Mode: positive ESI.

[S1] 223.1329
vs (>50%): 202.078	223.133 [precursor]. s (15-50%): 107.085 [C8H11+]	149.023	153.127 [C10H17O+ (loss of C3H2O2)]	163.112 [C11H15O+ (loss of C2H4O2)]	177.128 [C12H17O+ (loss of CH2O2)]	205.122 [C13H17O2+ (loss of H2O)]. m (4-15%): 149.096 [C10H13O+ (loss of C3H6O2)]	159.117 [C12H15+ (loss of CH2O2 + H2O)].
Assignment: Composition C13H19O3+; not identified further. Estimated probability 1.00. Retention time: 526 s.

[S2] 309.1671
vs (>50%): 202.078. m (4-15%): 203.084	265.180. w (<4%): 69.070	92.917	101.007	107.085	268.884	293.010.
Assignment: Composition C15H26NaO5+; not identified further. This ion alone may not settle the call. Much of the strong signal is not assigned to this ion. Retention time: 526 s.

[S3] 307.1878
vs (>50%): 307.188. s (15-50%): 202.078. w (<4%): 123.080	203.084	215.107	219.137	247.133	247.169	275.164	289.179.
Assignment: Best ion formula, uncertain: C16H28NaO4+. This scan alone may not settle the call. Retention time: 527 s.

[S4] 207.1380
vs (>50%): 207.138 [precursor]. s (15-50%): 147.081 [C10H11O+ (loss of C3H8O)]	147.117 [C11H15+ (loss of C2H4O2)]	161.132 [C12H17+ (loss of CH2O2)]	202.078. m (4-15%): 119.085 [C9H11+ (loss of C4H8O2)]	133.101 [C10H13+ (loss of C3H6O2)]	179.143 [C12H19O+ (loss of CO)]	189.128 [C13H17O+ (loss of H2O)]	189.164.
Assignment: Composition C13H19O2+; not identified further. Estimated probability 0.99. Retention time: 527 s.

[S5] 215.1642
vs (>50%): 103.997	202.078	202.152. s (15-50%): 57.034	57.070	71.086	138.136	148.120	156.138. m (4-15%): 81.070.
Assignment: Composition C12H23O3+; not identified further. This scan alone may not settle the call. Much of the strong signal is not assigned to this ion. Retention time: 529 s.

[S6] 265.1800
vs (>50%): 202.078	247.169 [C16H23O2+ (loss of H2O)]	265.179 [precursor]. s (15-50%): 145.101 [C11H13+]	159.117 [C12H15+]	191.107 [C12H15O2+ (loss of C4H10O)]	201.164 [C15H21+ (loss of CH2O2 + H2O)]	205.122 [C13H17O2+ (loss of C3H8O)]. m (4-15%): 203.082	233.117.
Assignment: Ion C16H25O3+, likely [M+H]+ of C16H24O3; structure open. Estimated probability 0.85. Retention time: 530 s.

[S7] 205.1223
vs (>50%): 205.122 [precursor]. s (15-50%): 202.078. m (4-15%): 145.101 [C11H13+ (loss of C2H4O2)]	159.117 [C12H15+ (loss of CH2O2)]	163.112 [C11H15O+ (loss of C2H2O)]	177.127 [C12H17O+ (loss of CO)]	187.112 [C13H15O+ (loss of H2O)]. w (<4%): 149.060 [C9H9O2+ (loss of C4H8)]	167.070	177.091 [C11H13O2+ (loss of C2H4)].
Assignment: Composition C13H17O2+; not identified further. Estimated probability 0.97. Retention time: 530 s.

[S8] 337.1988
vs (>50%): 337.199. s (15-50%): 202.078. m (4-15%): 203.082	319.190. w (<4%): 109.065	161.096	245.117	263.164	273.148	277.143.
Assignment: Small ions: 109.065 C7H9O+. Retention time: 531 s.

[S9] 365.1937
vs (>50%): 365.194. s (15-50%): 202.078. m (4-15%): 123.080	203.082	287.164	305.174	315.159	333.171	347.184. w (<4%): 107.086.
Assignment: Small ions: 123.080 C8H11O+, 107.086 C8H11+. Retention time: 532 s.

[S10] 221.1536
vs (>50%): 202.078	221.154 [precursor]. s (15-50%): 93.070 [C7H9+]	119.086 [C9H11+]	123.080 [C8H11O+ (loss of C6H10O)]	147.117 [C11H15+ (loss of C3H6O2)]	161.096 [C11H13O+ (loss of C3H8O)]	161.132 [C12H17+ (loss of C2H4O2)]	175.148 [C13H19+ (loss of CH2O2)]	203.143 [C14H19O+ (loss of H2O)].
Assignment: Composition C14H21O2+; not identified further. Estimated probability 1.00. Retention time: 532 s.

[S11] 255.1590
vs (>50%): 202.078	205.122 [C13H17O2+ (loss of CH6O2)]	223.133 [C13H19O3+ (loss of CH4O)]	255.159 [precursor]. s (15-50%): 95.085 [C7H11+]	97.101 [C7H13+]	135.117 [C10H15+]	149.132 [C11H17+]	177.127 [C12H17O+ (loss of C2H6O3)]	195.138 [C12H19O2+ (loss of C2H4O2)].
Assignment: Composition C14H23O4+; not identified further. Possibly formed in the source. Estimated probability 1.00. Retention time: 536 s.

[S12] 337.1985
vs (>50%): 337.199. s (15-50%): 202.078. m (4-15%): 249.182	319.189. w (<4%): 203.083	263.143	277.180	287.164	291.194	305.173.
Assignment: No annotation. Retention time: 537 s.

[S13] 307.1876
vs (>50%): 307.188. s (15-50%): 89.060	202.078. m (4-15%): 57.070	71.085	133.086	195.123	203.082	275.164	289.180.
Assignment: Best ion formula, uncertain: C16H28NaO4+. This scan alone may not settle the call. Retention time: 538 s.

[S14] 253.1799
vs (>50%): 202.078	221.154 [C14H21O2+ (loss of CH4O)]	253.180 [precursor]. s (15-50%): 81.070 [C6H9+]	95.085 [C7H11+]	119.085 [C9H11+]	175.148 [C13H19+ (loss of C2H6O3)]	193.159 [C13H21O+ (loss of C2H4O2)]	203.143 [C14H19O+ (loss of CH6O2)]	235.169 [C15H23O2+ (loss of H2O)].
Assignment: Composition C15H25O3+; not identified further. Estimated probability 1.00. Retention time: 539 s.

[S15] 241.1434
vs (>50%): 202.078. s (15-50%): 167.143 [C11H19O+ (loss of C2H2O3)]	205.122 [C13H17O2+ (loss of 2 H2O)]	223.133 [C13H19O3+ (loss of H2O)]	241.143 [precursor]. m (4-15%): 81.070 [C6H9+]	95.085 [C7H11+]	111.044 [C6H7O2+]	135.117 [C10H15+]	203.081.
Assignment: Composition C13H21O4+; not identified further. Possibly formed in the source. Estimated probability 0.97. Retention time: 540 s.

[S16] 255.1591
vs (>50%): 202.078. s (15-50%): 95.085 [C7H11+]	111.044 [C6H7O2+]	121.101 [C9H13+]	195.138 [C12H19O2+ (loss of C2H4O2)]	203.084	223.133 [C13H19O3+ (loss of CH4O)]	237.185	241.143 [C13H21O4+ (loss of CH2)]. m (4-15%): 107.085 [C8H11+].
Assignment: Composition C14H23O4+; not identified further. Possibly formed in the source. Estimated probability 0.98. Retention time: 541 s.

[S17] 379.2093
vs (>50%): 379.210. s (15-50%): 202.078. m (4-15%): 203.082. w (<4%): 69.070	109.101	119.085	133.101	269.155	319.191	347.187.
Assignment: Small ions: 133.101 C10H13+, 119.085 C9H11+, 69.070 C5H9+. Candidate ion formulas, none certain: C19H32NaO6+ (score 0.15, explains 69%). Retention time: 542 s.

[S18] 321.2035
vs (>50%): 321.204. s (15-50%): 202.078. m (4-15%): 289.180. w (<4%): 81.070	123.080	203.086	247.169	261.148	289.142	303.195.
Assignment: Small ions: 123.080 C8H11O+, 81.070 C6H9+. Retention time: 545 s.

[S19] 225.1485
vs (>50%): 57.034 [C3H5O+]	95.086 [C7H11+]	202.078	225.149 [precursor]. s (15-50%): 81.070 [C6H9+]	109.101 [C8H13+]	135.117 [C10H15+ (loss of C3H6O3)]	147.117 [C11H15+ (loss of C2H6O3)]	189.164	207.117.
Assignment: Ion C13H21O3+, likely [M+H]+ of C13H20O3; structure open. Estimated probability 0.84. Retention time: 545 s.
Chance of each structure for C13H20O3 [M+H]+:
Methyl jasmonate, CCC=CCC1C(=O)CCC1CC(=O)OC, p=0.16
none of these, p=0.84

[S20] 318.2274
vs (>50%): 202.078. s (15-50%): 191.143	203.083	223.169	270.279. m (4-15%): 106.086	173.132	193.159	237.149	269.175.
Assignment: Best ion formula, uncertain: C16H32NO5+. Retention time: 545 s.

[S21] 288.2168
vs (>50%): 202.078	221.154 [C14H21O2+ (loss of CH9NO2)]. s (15-50%): 203.083	239.164 [C14H23O3+ (loss of CH7NO)]	257.175 [C14H25O4+ (loss of CH5N)]	271.190 [C15H27O4+ (loss of NH3)]. m (4-15%): 88.076	106.086	253.180 [C15H25O3+ (loss of H2O + NH3)]	270.280.
Assignment: Ion C15H30NO4+, likely [M+NH4]+ of C15H26O4; structure open. Estimated probability 0.98. Retention time: 547 s.
Chance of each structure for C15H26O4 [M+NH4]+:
methyl 9-(4-methyl-5-oxooxolan-2-yl)nonanoate, COC(=O)CCCCCCCCC1CC(C)C(=O)O1, p=0.17
none of these, p=0.83

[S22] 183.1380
vs (>50%): 81.070 [C6H9+]	95.086 [C7H11+ (loss of C4H8O2)]	113.964	123.080 [C8H11O+ (loss of C3H8O)]	137.132 [C10H17+ (loss of CH2O2)]	183.138 [precursor]. s (15-50%): 105.033	137.096 [C9H13O+ (loss of C2H6O)]	155.143 [C10H19O+ (loss of CO)]	159.969.
Assignment: Ion C11H19O2+, likely [M+H]+ of C11H18O2; structure open. Estimated probability 0.86. Retention time: 547 s.

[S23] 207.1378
vs (>50%): 207.138 [precursor]. s (15-50%): 147.117 [C11H15+ (loss of C2H4O2)]	161.132 [C12H17+ (loss of CH2O2)]	179.143 [C12H19O+ (loss of CO)]	202.078. m (4-15%): 119.086 [C9H11+ (loss of C4H8O2)]	133.101 [C10H13+ (loss of C3H6O2)]	147.080 [C10H11O+ (loss of C3H8O)]	161.096 [C11H13O+ (loss of C2H6O)]	189.127 [C13H17O+ (loss of H2O)].
Assignment: Composition C13H19O2+; not identified further. Estimated probability 0.99. Retention time: 547 s.

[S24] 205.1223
vs (>50%): 202.078	205.122 [precursor]. s (15-50%): 145.101 [C11H13+ (loss of C2H4O2)]. m (4-15%): 121.101 [C9H13+ (loss of C4H4O2)]	135.117 [C10H15+ (loss of C3H2O2)]	149.096 [C10H13O+ (loss of C3H4O)]	159.117 [C12H15+ (loss of CH2O2)]	163.112 [C11H15O+ (loss of C2H2O)]	187.112 [C13H15O+ (loss of H2O)]	203.082.
Assignment: Composition C13H17O2+; not identified further. Estimated probability 0.98. Retention time: 549 s.

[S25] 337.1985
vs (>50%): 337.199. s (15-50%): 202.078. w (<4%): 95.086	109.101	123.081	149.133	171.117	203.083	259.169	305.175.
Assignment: Small ions: 171.117 C13H15+, 149.133 C11H17+, 123.081 C8H11O+, 109.101 C8H13+, 95.086 C7H11+. Retention time: 549 s.

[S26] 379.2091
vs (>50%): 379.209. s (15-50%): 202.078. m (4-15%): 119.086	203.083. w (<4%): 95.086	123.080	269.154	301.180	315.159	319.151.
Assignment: Small ions: 123.080 C8H11O+, 119.086 C9H11+, 95.086 C7H11+. Candidate ion formulas, none certain: C19H32NaO6+ (score 0.38, explains 84%). Retention time: 552 s.

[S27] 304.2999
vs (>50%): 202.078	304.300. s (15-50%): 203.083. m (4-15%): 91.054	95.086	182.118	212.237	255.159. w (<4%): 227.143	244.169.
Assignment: Best ion formula, uncertain: C21H38N+. Retention time: 553 s.

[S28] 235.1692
vs (>50%): 202.078	235.168 [precursor]. s (15-50%): 123.080 [C8H11O+]	161.132 [C12H17+ (loss of C3H6O2)]	217.158 [C15H21O+ (loss of H2O)]. m (4-15%): 109.065 [C7H9O+]	119.085 [C9H11+]	175.112 [C12H15O+ (loss of C3H8O)]	175.148 [C13H19+ (loss of C2H4O2)]	189.164 [C14H21+ (loss of CH2O2)].
Assignment: Ion C15H23O2+, likely [M+H]+ of C15H22O2; structure open. Estimated probability 0.83. Retention time: 553 s.

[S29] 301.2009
vs (>50%): 255.159 [C14H23O4+ (loss of C2H6O)]. s (15-50%): 167.143 [C11H19O+]	202.078	237.148 [C14H21O3+ (loss of C2H8O2)]. m (4-15%): 95.085 [C7H11+]	201.127 [C14H17O+]	203.081	209.153 [C13H21O2+ (loss of C3H8O3)]	219.138 [C14H19O2+ (loss of C2H10O3)]	269.175 [C15H25O4+ (loss of CH4O)].
Assignment: Ion C16H29O5+, likely [M+H]+ of C16H28O5; structure open. Estimated probability 0.85. Retention time: 554 s.

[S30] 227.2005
vs (>50%): 202.078. s (15-50%): 69.070 [C5H9+]	83.085 [C6H11+]	95.085 [C7H11+]	109.101 [C8H13+]	121.101 [C9H13+]	123.080 [C8H11O+]	149.133 [C11H17+ (loss of C3H10O2)]	151.148 [C11H19+ (loss of C3H8O2)]	191.179 [C14H23+ (loss of 2 H2O)].
Assignment: Ion C14H27O2+, likely [M+H]+ of C14H26O2; structure open. Estimated probability 0.98. Retention time: 554 s.

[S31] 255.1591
vs (>50%): 202.078. s (15-50%): 105.033 [C7H5O+]	167.143 [C11H19O+ (loss of C3H4O3)]	203.081	209.133	227.143	237.128	237.149 [C14H21O3+ (loss of H2O)]	237.185	255.159 [precursor].
Assignment: Ion C14H23O4+, likely [M+H]+ of C14H22O4; structure open. Estimated probability 0.81. Retention time: 555 s.

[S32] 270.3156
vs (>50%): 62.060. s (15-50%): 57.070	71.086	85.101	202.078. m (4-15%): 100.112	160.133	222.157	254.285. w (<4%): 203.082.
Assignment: Composition C18H40N+; not identified further. Much of the strong signal is not assigned to this ion. Retention time: 555 s.

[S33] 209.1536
vs (>50%): 209.154 [precursor]. m (4-15%): 95.086 [C7H11+]	135.117 [C10H15+ (loss of C3H6O2)]	191.143 [C13H19O+ (loss of H2O)]	202.078. w (<4%): 93.070 [C7H9+]	107.085 [C8H11+]	121.101 [C9H13+ (loss of C4H8O2)]	149.096 [C10H13O+ (loss of C3H8O)]	149.132 [C11H17+ (loss of C2H4O2)].
Assignment: Ion C13H21O2+, likely [M+H]+ of C13H20O2; structure open. Estimated probability 0.87. Retention time: 558 s.

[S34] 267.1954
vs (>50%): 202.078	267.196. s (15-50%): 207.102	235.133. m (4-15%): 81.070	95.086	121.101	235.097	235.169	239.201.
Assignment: Ion C16H27O3+, likely [M+H]+ of C16H26O3; structure open. Retention time: 559 s.

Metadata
Listed for the study as a whole: Synechococcus, environmental samples
Acquired on: Orbitrap Exploris 480
Sample metadata: material: marine DOM extract only; method: Pos mode, MS2, Orbitrap Exploris 480, C18
Data set: DOM Interlab Ring Trial LCMS - Lab 26
MassIVE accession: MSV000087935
